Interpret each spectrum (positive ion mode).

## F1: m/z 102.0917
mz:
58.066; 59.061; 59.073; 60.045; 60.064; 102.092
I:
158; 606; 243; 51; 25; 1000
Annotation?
The ion is C5H12NO+. Retention 7.4 min.

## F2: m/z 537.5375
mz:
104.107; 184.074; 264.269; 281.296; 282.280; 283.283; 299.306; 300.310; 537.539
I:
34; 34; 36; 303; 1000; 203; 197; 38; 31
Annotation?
Tentatively N-[2-(hexadecanoylamino)ethyl]hexadecanamide, CCCCCCCCCCCCCCCC(=O)NCCNC(=O)CCCCCCCCCCCCCCC or a related isomer (C34H68N2O2, [M+H]+). (p = 0.68). Retention 7.4 min.
Fragment ions: m/z 281.296 C18H37N2+; m/z 282.280 C18H36NO+; m/z 299.306 C18H39N2O+; m/z 537.539 C34H69N2O2+ precursor
Structure candidates for C34H68N2O2 [M+H]+, most likely first: N-[2-(hexadecanoylamino)ethyl]hexadecanamide, CCCCCCCCCCCCCCCC(=O)NCCNC(=O)CCCCCCCCCCCCCCC (0.68); something else (0.32)

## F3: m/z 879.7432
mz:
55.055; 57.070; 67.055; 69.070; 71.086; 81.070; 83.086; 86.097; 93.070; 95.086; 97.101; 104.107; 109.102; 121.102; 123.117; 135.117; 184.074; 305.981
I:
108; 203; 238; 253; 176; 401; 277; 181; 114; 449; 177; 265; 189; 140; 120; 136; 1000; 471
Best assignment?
By mass alone: 135.117 C10H15+, 123.117 C9H15+, 121.102 C9H13+, 109.102 C8H13+, 104.107 C5H14NO+, 97.101 C7H13+, 95.086 C7H11+, 93.070 C7H9+, 86.097 C5H12N+, 83.086 C6H11+, 81.070 C6H9+, 71.086 C5H11+, 69.070 C5H9+, 67.055 C5H7+, 57.070 C4H9+, 55.055 C4H7+. Often a marker: 104.107 (choline); isomers are possible. No confident formula. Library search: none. Retention 7.4 min.

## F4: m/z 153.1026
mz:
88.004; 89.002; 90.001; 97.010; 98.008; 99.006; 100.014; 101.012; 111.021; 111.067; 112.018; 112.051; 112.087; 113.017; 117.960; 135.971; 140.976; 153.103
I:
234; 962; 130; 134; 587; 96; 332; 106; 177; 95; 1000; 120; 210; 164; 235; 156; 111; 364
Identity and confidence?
No confident formula. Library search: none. Retention 7.5 min.

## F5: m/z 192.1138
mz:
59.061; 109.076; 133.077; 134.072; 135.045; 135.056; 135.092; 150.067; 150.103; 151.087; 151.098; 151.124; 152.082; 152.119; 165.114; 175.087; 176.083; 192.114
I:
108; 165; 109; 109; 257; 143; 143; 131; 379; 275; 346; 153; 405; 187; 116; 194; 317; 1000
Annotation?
Tentative composition C10H14N3O+. This scan alone may not settle the call. (p = 0.88). Retention 7.5 min.
Fragment ions: m/z 59.061 C2H7N2+ (C8H7NO lost); m/z 109.076 C6H9N2+ (C4H5NO lost); m/z 133.077 C8H9N2+ (C2H5NO lost); m/z 134.072 C7H8N3+ (C3H6O lost); m/z 135.056 C7H7N2O+ (C3H7N lost); m/z 135.092 C8H11N2+ (C2H3NO lost); m/z 150.067 C7H8N3O+ (C3H6 lost); m/z 150.103 C8H12N3+ (C2H2O lost); m/z 151.087 C8H11N2O+ (C2H3N lost); m/z 152.082 C7H10N3O+ (C3H4 lost); m/z 175.087 C10H11N2O+ (NH3 lost); m/z 176.083 C9H10N3O+ (CH4 lost); m/z 192.114 C10H14N3O+ precursor

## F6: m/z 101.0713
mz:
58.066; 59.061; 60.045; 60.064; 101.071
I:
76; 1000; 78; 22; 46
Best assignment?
C4H9N2O+; most likely C4H8N2O as [M+H]+. No structure assigned. Class: Carboxylic acids and derivatives. (p = 0.82). Retention 7.5 min.
Fragment ions: m/z 58.066 C3H8N+ (HNCO lost); m/z 59.061 C2H7N2+ (C2H2O lost); m/z 60.045 C2H6NO+ (C2H3N lost); m/z 101.071 C4H9N2O+ precursor
Structure candidates for C4H8N2O [M+H]+, most likely first: N-(1-aminoethylidene)acetamide, CC(=O)N=C(C)N (0.20); N-(methyliminomethyl)acetamide, CN=CNC(C)=O (0.05); something else (0.75)

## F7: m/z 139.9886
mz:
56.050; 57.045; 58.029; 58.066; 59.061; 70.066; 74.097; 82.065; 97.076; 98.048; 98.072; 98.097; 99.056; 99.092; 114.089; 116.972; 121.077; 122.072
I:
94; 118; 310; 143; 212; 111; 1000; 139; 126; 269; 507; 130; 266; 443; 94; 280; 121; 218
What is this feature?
No confident formula. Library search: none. Retention 7.5 min.

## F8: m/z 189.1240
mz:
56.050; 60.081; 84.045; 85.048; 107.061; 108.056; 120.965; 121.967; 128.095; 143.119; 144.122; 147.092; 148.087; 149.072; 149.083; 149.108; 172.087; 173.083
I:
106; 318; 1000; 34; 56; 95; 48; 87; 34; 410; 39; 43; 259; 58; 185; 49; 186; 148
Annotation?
Losses from the precursor: CH2O2 to 143.119, C5H7NO3 to 60.081. Candidate ion formulas, none certain: C8H17N2O3+, score 0.56. The first would be C8H16N2O3 as [M+H]+. If C8H17N2O3+: main product ions: 143.119 C7H15N2O+, 107.061 C6H7N2+, 84.045 C4H6NO+, 60.081 C3H10N+, 56.050 C3H6N+. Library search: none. Retention 7.5 min.

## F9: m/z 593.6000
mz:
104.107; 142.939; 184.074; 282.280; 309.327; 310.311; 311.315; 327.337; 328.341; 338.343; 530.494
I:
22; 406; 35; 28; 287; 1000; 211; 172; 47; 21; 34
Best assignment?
Likely CCCCCCCCCCCCCCCCCC(=O)NCCNC(=O)CCCCCCCCCCCCCCCCC or a close isomer (C38H76N2O2, [M+H]+). (p = 0.74). Retention 7.6 min.
Fragment ions: m/z 309.327 C20H41N2+; m/z 310.311 C20H40NO+; m/z 327.337 C20H43N2O+
Structure candidates for C38H76N2O2 [M+H]+, most likely first: CCCCCCCCCCCCCCCCCC(=O)NCCNC(=O)CCCCCCCCCCCCCCCCC (0.74); N-(2-aminoethyl)-N-octadecanoyloctadecanamide, CCCCCCCCCCCCCCCCCC(=O)N(CCN)C(=O)CCCCCCCCCCCCCCCCC (0.05); something else (0.21)

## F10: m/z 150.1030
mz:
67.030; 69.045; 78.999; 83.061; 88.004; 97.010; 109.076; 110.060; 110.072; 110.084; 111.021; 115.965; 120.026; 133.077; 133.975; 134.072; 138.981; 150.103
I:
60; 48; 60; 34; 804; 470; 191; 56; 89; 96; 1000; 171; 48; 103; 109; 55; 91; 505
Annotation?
The ion is C8H12N3+. This ion alone may not settle the call. Some main peaks are unassigned, so the spectrum may be mixed. Retention 7.6 min.

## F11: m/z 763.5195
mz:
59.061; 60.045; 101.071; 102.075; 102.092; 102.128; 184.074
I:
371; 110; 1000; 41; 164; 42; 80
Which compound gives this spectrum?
By mass alone: 101.071 C4H9N2O+, 60.045 C2H6NO+, 59.061 C2H7N2+. No confident formula. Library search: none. Retention 7.6 min.

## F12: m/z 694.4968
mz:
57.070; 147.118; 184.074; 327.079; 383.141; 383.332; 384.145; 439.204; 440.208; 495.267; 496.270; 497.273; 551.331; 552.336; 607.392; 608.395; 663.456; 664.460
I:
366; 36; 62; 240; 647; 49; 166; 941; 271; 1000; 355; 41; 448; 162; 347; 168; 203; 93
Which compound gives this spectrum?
Losses from the precursor: CH5N to 663.456. By mass alone: 57.070 C4H9+. Candidate ion formulas, none certain: C36H74NO7P2+, score 0.12. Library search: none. Retention 7.6 min.

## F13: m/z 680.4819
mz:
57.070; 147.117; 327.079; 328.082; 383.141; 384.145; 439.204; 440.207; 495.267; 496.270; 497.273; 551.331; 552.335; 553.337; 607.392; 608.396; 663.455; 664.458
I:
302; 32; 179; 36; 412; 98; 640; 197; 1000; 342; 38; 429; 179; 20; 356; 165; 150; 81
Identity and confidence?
[M+NH4]+ of C42H63O4P; best candidate, uncertain: Tris(2,4-di-tert-butylphenyl)phosphate, CC(C)(C)c1ccc(OP(=O)(Oc2ccc(C(C)(C)C)cc2C(C)(C)C)Oc2ccc(C(C)(C)C)cc2C(C)(C)C)c(C(C)(C)C)c1. Class: Organic phosphoric acids and derivatives. (p = 0.65). Retention 7.6 min.
Fragment ions: m/z 57.070 C4H9+; m/z 327.079 C18H16O4P+; m/z 383.141 C22H24O4P+; m/z 439.204 C26H32O4P+; m/z 495.267 C30H40O4P+ (C12H27N lost); m/z 551.331 C34H48O4P+ (C8H19N lost); m/z 607.392 C38H56O4P+ (C4H11N lost); m/z 663.455 C42H64O4P+ (NH3 lost)
Structure candidates for C42H63O4P [M+NH4]+, most likely first: Tris(2,4-di-tert-butylphenyl)phosphate, CC(C)(C)c1ccc(OP(=O)(Oc2ccc(C(C)(C)C)cc2C(C)(C)C)Oc2ccc(C(C)(C)C)cc2C(C)(C)C)c(C(C)(C)C)c1 (0.65); something else (0.35)

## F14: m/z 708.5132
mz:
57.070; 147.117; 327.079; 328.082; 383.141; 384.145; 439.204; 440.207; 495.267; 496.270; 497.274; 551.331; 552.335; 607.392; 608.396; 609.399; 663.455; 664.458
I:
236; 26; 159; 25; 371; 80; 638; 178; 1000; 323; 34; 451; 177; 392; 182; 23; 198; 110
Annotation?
Losses from the precursor: C2H7N to 663.455. By mass alone: 57.070 C4H9+. No confident formula. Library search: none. Retention 7.6 min.

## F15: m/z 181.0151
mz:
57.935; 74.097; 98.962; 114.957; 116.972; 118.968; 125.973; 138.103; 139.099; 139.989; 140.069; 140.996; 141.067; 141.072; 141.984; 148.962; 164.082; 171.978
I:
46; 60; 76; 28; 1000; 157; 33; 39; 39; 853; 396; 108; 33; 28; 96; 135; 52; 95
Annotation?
Reads as inorganic or metal-containing ion. (p = 0.80). Retention 7.6 min.

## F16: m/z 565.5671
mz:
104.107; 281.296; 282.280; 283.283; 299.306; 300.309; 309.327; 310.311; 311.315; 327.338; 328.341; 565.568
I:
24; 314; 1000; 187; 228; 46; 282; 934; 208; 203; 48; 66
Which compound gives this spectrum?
Likely N-[2-(hexadecanoylamino)ethyl]octadecanamide, CCCCCCCCCCCCCCCCCC(=O)NCCNC(=O)CCCCCCCCCCCCCCC or a close isomer (C36H72N2O2, [M+H]+). Class: Fatty Acyls. (p = 0.73). Retention 7.6 min.
Fragment ions: m/z 281.296 C18H37N2+; m/z 282.280 C18H36NO+; m/z 299.306 C18H39N2O+; m/z 309.327 C20H41N2+; m/z 310.311 C20H40NO+; m/z 327.338 C20H43N2O+; m/z 565.568 C36H73N2O2+ precursor
Structure candidates for C36H72N2O2 [M+H]+, most likely first: N-[2-(hexadecanoylamino)ethyl]octadecanamide, CCCCCCCCCCCCCCCCCC(=O)NCCNC(=O)CCCCCCCCCCCCCCC (0.73); something else (0.27)

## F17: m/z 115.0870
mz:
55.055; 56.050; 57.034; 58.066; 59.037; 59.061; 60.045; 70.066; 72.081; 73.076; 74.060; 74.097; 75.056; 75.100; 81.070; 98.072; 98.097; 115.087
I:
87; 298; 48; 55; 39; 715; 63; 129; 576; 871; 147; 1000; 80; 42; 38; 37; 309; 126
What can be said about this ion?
C5H11N2O+; most likely C5H10N2O as [M+H]+. No structure assigned. (p = 0.97). Retention 7.6 min.
Fragment ions: m/z 55.055 C4H7+ (CH4N2O lost); m/z 56.050 C3H6N+ (C2H5NO lost); m/z 57.034 C3H5O+ (C2H6N2 lost); m/z 58.066 C3H8N+ (C2H3NO lost); m/z 59.061 C2H7N2+ (C3H4O lost); m/z 60.045 C2H6NO+ (C3H5N lost); m/z 70.066 C4H8N+ (CH3NO lost); m/z 72.081 C4H10N+ (HNCO lost); m/z 73.076 C3H9N2+ (C2H2O lost); m/z 74.060 C3H8NO+ (C2H3N lost); m/z 75.056 C2H7N2O+ (C3H4 lost); m/z 115.087 C5H11N2O+ precursor

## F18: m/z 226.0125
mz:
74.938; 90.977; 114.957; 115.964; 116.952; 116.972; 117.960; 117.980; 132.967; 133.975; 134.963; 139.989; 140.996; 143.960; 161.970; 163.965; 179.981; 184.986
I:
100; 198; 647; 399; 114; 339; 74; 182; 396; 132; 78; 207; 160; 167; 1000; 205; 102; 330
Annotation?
Reads as inorganic or metal-containing ion. (p = 0.80). Retention 7.6 min.

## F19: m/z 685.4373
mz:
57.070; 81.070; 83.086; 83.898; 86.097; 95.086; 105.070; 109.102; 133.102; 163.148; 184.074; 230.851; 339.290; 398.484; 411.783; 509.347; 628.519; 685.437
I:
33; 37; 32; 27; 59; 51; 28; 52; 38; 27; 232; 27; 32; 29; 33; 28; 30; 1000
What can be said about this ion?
By mass alone: 163.148 C12H19+, 133.102 C10H13+, 109.102 C8H13+, 105.070 C8H9+, 95.086 C7H11+, 86.097 C5H12N+, 83.086 C6H11+, 81.070 C6H9+, 57.070 C4H9+. No confident formula. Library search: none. Retention 7.6 min.

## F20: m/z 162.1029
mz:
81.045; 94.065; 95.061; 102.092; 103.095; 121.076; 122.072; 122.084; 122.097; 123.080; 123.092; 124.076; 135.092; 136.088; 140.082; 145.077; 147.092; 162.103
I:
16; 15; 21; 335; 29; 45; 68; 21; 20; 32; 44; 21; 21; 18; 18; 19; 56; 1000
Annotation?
The ion is C9H12N3+. Retention 7.7 min.

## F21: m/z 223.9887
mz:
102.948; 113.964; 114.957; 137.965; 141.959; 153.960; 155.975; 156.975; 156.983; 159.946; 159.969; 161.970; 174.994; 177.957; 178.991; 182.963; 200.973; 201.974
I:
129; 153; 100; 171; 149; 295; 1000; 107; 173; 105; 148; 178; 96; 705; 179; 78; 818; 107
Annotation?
Reads as inorganic or metal-containing ion. (p = 0.80). Retention 7.7 min.

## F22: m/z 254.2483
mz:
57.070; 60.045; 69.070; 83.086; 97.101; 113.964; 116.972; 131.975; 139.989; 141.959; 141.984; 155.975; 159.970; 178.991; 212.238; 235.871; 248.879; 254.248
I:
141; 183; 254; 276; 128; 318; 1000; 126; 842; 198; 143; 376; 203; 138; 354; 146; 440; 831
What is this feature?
Tentative composition C16H32NO+. Some main peaks are unassigned, so the spectrum may be mixed. Retention 7.7 min.

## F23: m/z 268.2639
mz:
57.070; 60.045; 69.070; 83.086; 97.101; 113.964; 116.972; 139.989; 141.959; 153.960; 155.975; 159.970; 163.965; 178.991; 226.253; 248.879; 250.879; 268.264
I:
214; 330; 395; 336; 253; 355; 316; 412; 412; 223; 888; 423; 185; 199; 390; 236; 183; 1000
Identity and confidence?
Tentative composition C17H34NO+. This scan alone may not settle the call. Some main peaks are unassigned, so the spectrum may be mixed. Retention 7.7 min.

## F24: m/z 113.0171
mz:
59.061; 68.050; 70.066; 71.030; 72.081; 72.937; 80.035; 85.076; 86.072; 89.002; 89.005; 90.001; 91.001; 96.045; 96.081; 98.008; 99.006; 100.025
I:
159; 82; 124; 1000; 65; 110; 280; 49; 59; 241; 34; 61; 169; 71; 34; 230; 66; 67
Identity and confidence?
No confident formula. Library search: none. Retention 7.8 min.

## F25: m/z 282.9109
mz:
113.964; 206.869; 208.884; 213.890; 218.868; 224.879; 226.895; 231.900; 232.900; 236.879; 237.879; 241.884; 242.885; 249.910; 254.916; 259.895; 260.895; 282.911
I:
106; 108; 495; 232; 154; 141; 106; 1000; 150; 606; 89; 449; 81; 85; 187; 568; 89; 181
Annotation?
Reads as inorganic or metal-containing ion. (p = 0.80). Retention 7.8 min.

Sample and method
Source: Mus musculus
Acquired on: Q Exactive
Preparation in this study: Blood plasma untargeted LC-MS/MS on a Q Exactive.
Time: 10 weeks
Material: blood plasma
Project: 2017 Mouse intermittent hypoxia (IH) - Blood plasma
Keywords: intermittent hypoxia, Blood plasma
Repository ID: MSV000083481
